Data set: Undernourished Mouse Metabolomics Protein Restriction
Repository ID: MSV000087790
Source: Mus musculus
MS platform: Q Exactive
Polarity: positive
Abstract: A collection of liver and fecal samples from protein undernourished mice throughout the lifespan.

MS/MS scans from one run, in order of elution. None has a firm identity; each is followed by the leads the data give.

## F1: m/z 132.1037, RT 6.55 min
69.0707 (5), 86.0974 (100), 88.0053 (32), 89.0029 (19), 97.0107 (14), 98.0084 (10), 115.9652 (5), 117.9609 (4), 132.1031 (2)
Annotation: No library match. No formula scored well. Neutral losses: CH2O2 to 86.0974. Low-mass fragments fit 86.0974 C5H12N+, 69.0707 C5H9+.

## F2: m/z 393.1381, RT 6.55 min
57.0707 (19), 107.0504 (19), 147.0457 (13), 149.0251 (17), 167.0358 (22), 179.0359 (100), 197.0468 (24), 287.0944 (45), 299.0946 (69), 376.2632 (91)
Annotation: Ion formula C23H21O6+; adduct and structure open. Some main peaks are unassigned, so the spectrum may be mixed.

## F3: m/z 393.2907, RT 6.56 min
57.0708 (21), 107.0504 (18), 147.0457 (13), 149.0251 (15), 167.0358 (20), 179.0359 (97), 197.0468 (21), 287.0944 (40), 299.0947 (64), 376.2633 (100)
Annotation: [M+NH4]+ of C21H33N3O3, probably CC(C)(C)C(=O)Nc1cc(NC(=O)C(C)(C)C)cc(NC(=O)C(C)(C)C)c1.

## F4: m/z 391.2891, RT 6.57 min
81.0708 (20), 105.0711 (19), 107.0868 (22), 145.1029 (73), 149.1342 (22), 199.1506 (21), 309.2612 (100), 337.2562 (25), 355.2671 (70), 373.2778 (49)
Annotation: Ion formula C24H39O4+; adduct and structure open.

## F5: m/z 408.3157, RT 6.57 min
81.0709 (15, C6H9+), 95.0867 (15, C7H11+), 107.0868 (14, C8H11+), 145.1029 (61), 149.1340 (14, C11H17+), 309.2611 (63), 337.2568 (17), 355.2667 (67, C24H35O2+ (loss of 2 H2O + NH3)), 373.2774 (100, C24H37O3+ (loss of H2O + NH3)), 391.2882 (37, C24H39O4+ (loss of NH3))
Annotation: [M+NH4]+ of C24H38O4; best candidate, uncertain: 12-Ketolithocholic acid, CC(CCC(=O)O)C1CCC2C3CCC4CC(O)CCC4(C)C3CC(=O)C12C. Class: Steroids and steroid derivatives. This scan alone may not settle the call.
Possible structures for C24H38O4 [M+NH4]+ (probability): 12-Ketolithocholic acid, CC(CCC(=O)O)C1CCC2C3CCC4CC(O)CCC4(C)C3CC(=O)C12C (0.57) | 3a,7k-chenodeoxy-cholic-acid, CC(CCC(=O)O)C1CCC2C3C(=O)CC4CC(O)CCC4(C)C3CCC12C (0.05) | 3beta-Hydroxy-11-oxo-5beta-cholan-24-oic Acid, CC(CCC(=O)O)C1CCC2C3CCC4CC(O)CCC4(C)C3C(=O)CC12C (0.03) | CC(CCC(=O)O)C1CCC2C3CC(=O)C4CC(O)CCC4(C)C3CCC12C (0.03) | none of these (0.32)

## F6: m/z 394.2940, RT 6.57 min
57.0708 (31, C4H9+), 107.0504 (50, C7H7O+), 177.0564 (10, C10H9O3+), 179.0361 (20), 180.0392 (12), 195.0677 (12), 300.0980 (14), 301.1104 (12), 376.2630 (59), 377.2665 (100, C23H37O4+ (loss of NH3))
Annotation: Ion C23H40NO4+, likely [M+NH4]+ of C23H36O4; structure open. This scan alone may not settle the call.
Possible structures for C23H36O4 [M+NH4]+ (probability): CC(CCC(=O)O)C1CCC2C3CCC4CC(O)CCC4(C)C3CC3OC312 (0.06) | Nor-3k, 7a-COOH, CC(CC(=O)O)C1CCC2C3C(O)CC4CC(=O)CCC4(C)C3CCC12C (0.05) | CC(CC(=O)O)C1CCC2C3CC(O)C4CC(=O)CCC4(C)C3CCC12C (0.04) | none of these (0.85)

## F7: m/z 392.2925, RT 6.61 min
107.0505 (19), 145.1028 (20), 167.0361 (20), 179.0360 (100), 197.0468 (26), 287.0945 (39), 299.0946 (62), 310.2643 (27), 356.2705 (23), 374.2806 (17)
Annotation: Best ion formula, uncertain: C24H39O4+. The selected precursor is its M+1 isotope peak.

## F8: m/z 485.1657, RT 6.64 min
107.0504 (75, C7H7O+), 109.0297 (44, C6H5O2+), 165.0201 (81), 177.0203 (100), 195.0311 (91), 271.0631 (21), 285.0793 (23), 297.0788 (40, C17H13O5+), 379.1216 (55, C22H19O6+), 391.1216 (97, C23H19O6+ (loss of C6H6O))
Annotation: Ion C29H25O7+, likely [M+H]+ of C29H24O7; structure open. This scan alone may not settle the call.

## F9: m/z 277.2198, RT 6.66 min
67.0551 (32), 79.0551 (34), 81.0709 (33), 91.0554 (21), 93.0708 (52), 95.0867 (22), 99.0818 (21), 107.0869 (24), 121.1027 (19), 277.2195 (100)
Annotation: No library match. Ranked ion formulas (unconfirmed): C15H33O2S+ (score 0.17, explains 96%). Low-mass fragments fit 121.1027 C9H13+, 107.0869 C8H11+, 99.0818 C6H11O+, 95.0867 C7H11+, 93.0708 C7H9+, 81.0709 C6H9+, 79.0551 C6H7+, 67.0551 C5H7+.

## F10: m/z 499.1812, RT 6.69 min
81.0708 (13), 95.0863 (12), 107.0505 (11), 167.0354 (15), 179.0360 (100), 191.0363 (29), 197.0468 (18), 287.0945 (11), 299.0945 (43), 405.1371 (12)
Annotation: Ion formula C30H27O7+; adduct and structure open. This scan alone may not settle the call. Some main peaks are unassigned, so the spectrum may be mixed.

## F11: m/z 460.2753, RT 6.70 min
69.0344 (5, C4H5O+), 91.0553 (3), 107.0867 (14, C8H11+), 119.0869 (100, C9H11+), 129.0561 (2), 135.0820 (19, C9H11O+), 281.1412 (3), 415.2158 (8, C24H31O6+ (loss of C2H7N))
Annotation: Best ion formula, uncertain: C26H38NO6+. This scan alone may not settle the call.

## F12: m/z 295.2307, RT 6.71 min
55.0550 (46, C4H7+), 67.0550 (81, C5H7+), 71.0864 (63, C5H11+), 79.0552 (35, C6H7+), 81.0709 (59, C6H9+), 93.0708 (38, C7H9+), 95.0865 (34, C7H11+), 99.0818 (62, C6H11O+), 151.1133 (45, C10H15O+), 277.2193 (100)
Annotation: Ion formula C18H31O3+; adduct and structure open.

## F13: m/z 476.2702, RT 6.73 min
67.0551 (10, C5H7+), 81.0707 (20, C6H9+), 105.0713 (11, C8H9+), 107.0869 (17, C8H11+), 119.0870 (76, C9H11+), 133.0665 (100, C9H9O+), 135.0821 (22), 279.2354 (10), 297.1365 (19), 343.2674 (9)
Annotation: Best ion formula, uncertain: C26H38NO7+. This scan alone may not settle the call.

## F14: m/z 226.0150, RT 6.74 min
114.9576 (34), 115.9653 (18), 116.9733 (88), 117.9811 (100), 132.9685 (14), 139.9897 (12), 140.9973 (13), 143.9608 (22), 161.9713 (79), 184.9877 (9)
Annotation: Reads as inorganic or metal-containing ion.

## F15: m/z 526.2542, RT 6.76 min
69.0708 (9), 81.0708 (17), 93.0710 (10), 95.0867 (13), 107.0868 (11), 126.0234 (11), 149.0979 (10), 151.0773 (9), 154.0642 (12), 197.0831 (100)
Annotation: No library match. No formula scored well. Low-mass fragments fit 107.0868 C8H11+, 95.0867 C7H11+, 93.0710 C7H9+, 81.0708 C6H9+, 69.0708 C5H9+.

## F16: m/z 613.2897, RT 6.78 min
126.0233 (80, C2H8NO3S+), 159.1187 (13, C9H19S+), 209.1344 (28), 227.1459 (18, C13H23OS+), 319.2439 (19), 337.2561 (35), 462.2719 (100), 480.2833 (57), 498.2944 (36, C23H48NO6S2+), 516.3040 (15)
Annotation: Tentatively 3-Sulfocholyltaurine, CC(CCC(=O)NCCS(=O)(=O)O)C1CCC2C3C(O)CC4CC(OS(=O)(=O)O)CCC4(C)C3CC(O)C12C or a related isomer (C26H45NO10S2, [M+NH4]+).
Possible structures for C26H45NO10S2 [M+NH4]+ (probability): 3-Sulfocholyltaurine, CC(CCC(=O)NCCS(=O)(=O)O)C1CCC2C3C(O)CC4CC(OS(=O)(=O)O)CCC4(C)C3CC(O)C12C (0.26) | CC(CCC(=O)NCCS(=O)(=O)O)C1CCC2C3C(OS(=O)(=O)O)CC4CC(O)CCC4(C)C3CC(O)C12C (0.16) | none of these (0.58)

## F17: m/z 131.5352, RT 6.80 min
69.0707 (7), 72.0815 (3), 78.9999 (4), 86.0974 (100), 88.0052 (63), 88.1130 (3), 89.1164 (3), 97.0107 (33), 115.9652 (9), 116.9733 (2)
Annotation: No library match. No formula scored well.

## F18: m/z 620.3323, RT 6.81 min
67.0550 (9, C5H7+), 81.0707 (14, C6H9+), 119.0867 (13, C9H11+), 126.0234 (100, C2H8NO3S+), 145.1030 (9, C8H17S+), 159.1188 (12, C9H19S+), 337.2567 (13), 355.2657 (10), 462.2716 (40, C26H40NO4S+), 480.2835 (28)
Annotation: Best ion formula, uncertain: C33H50NO8S+. This ion alone may not settle the call.

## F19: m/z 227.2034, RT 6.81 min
67.0552 (34, C5H7+), 69.0707 (80, C5H9+), 81.0708 (48, C6H9+), 95.0865 (100, C7H11+), 109.1025 (87, C8H13+), 121.1025 (47, C9H13+), 135.1184 (35), 149.1344 (37), 151.1500 (55), 191.1814 (59, C14H23+ (loss of 2 H2O))
Annotation: Best ion formula, uncertain: C14H27O2+. This scan alone may not settle the call.

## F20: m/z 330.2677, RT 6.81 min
55.0551 (50, C4H7+), 67.0551 (94, C5H7+), 69.0707 (49, C5H9+), 79.0552 (47, C6H7+), 81.0708 (100, C6H9+), 93.0710 (68, C7H9+), 95.0867 (62, C7H11+), 109.1023 (38, C8H13+), 277.2192 (92), 295.2300 (47)
Annotation: Ion formula C18H36NO4+; adduct and structure open. This scan alone may not settle the call.

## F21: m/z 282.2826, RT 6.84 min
55.0552 (15, C4H7+), 56.0504 (12, C3H6N+), 57.0708 (7, C4H9+), 67.0550 (9, C5H7+), 69.0707 (9, C5H9+), 83.0865 (6, C6H11+), 95.0865 (8, C7H11+), 252.2722 (11), 264.2706 (10, C18H34N+ (loss of H2O)), 282.2823 (100, C18H36NO+ precursor)
Annotation: Best ion formula, uncertain: C18H36NO+. This scan alone may not settle the call.

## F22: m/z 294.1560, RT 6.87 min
55.0551 (4), 91.0553 (4, C7H7+), 106.0664 (100, C7H8N+), 108.0821 (3), 118.0666 (4), 260.1678 (17), 294.1555 (10, C16H24NO2S+ precursor)
Annotation: Ion C16H24NO2S+, likely [M+H]+ of C16H23NO2S; structure open. This scan alone may not settle the call.

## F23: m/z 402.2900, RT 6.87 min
55.0551 (12, C4H7+), 69.0708 (10, C5H9+), 71.0862 (15, C5H11+), 79.0548 (9, C6H7+), 81.0708 (15, C6H9+), 93.0711 (10, C7H9+), 97.1024 (8, C7H13+), 99.0816 (9, C6H11O+), 293.2142 (100, C18H29O3+), 367.2516 (32, C21H35O5+ (loss of H2O + NH3))
Annotation: Tentatively the lipid MG 18:3;O2 (C21H36O6, [M+NH4]+). This scan alone may not settle the call.

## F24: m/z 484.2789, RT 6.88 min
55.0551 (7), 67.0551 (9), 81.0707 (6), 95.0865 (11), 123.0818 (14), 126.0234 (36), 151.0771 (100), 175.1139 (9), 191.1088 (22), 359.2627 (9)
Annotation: Best ion formula, uncertain: C25H42NO6S+. This scan alone may not settle the call. Some main peaks are unassigned, so the spectrum may be mixed.

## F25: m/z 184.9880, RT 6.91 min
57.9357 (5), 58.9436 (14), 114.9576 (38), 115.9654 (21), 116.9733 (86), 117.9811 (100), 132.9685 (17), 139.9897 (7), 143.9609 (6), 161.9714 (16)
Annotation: Reads as inorganic or metal-containing ion.

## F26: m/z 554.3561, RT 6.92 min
67.0551 (7, C5H7+), 81.0707 (8, C6H9+), 95.0866 (10, C7H11+), 123.0819 (9, C8H11O+), 126.0233 (39, C2H8NO3S+), 151.0772 (100, C6H15O2S+), 189.1294 (7), 191.1088 (22, C9H19O2S+), 429.3400 (7), 536.3438 (7, C30H50NO5S+ (loss of H2O))
Annotation: Best ion formula, uncertain: C30H52NO6S+. This scan alone may not settle the call.
Possible structures for C30H51NO6S [M+H]+ (probability): Cc1c(O)cc2c(c1C)OC(C)(CCCC(C)CCCC(C)CCCC(C)C(=O)NCCS(=O)(=O)O)CC2 (in silico) (0.11) | none of these (0.89)

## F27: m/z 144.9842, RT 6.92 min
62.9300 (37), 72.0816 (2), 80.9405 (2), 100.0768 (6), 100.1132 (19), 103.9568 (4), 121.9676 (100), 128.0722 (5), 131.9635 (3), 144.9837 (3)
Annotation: Reads as inorganic or metal-containing ion.

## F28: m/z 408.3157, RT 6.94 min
81.0708 (9, C6H9+), 93.0709 (9, C7H9+), 95.0865 (10, C7H11+), 107.0869 (11, C8H11+), 145.1031 (11), 159.1184 (9, C12H15+), 337.2560 (35, C24H33O+ (loss of H9NO3)), 355.2669 (100, C24H35O2+ (loss of 2 H2O + NH3)), 373.2775 (58, C24H37O3+ (loss of H2O + NH3)), 408.3145 (21, C24H42NO4+ precursor)
Annotation: Best ion formula, uncertain: C24H42NO4+. This scan alone may not settle the call.
Possible structures for C24H38O4 [M+NH4]+ (probability): Apocholic acid, CC(CCC(=O)O)C1CCC2=C3CCC4CC(O)CCC4(C)C3CC(O)C21C (0.22) | 7alpha-hydroxy-3-oxo-5beta-cholan-24-oate, CC(CCC(=O)O)C1CCC2C3C(O)CC4CC(=O)CCC4(C)C3CCC12C (0.07) | none of these (0.71)

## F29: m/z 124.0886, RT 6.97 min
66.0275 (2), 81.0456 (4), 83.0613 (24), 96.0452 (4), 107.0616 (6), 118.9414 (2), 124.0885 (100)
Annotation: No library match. No formula scored well. Neutral losses: NH3 to 107.0616. Low-mass fragments fit 83.0613 C4H7N2+, 81.0456 C4H5N2+.

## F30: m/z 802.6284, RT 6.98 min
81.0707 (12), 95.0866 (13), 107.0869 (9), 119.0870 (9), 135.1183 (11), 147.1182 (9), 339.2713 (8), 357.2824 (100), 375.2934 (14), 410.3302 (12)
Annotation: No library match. No formula scored well. Low-mass fragments fit 135.1183 C10H15+, 107.0869 C8H11+, 95.0866 C7H11+, 81.0707 C6H9+.
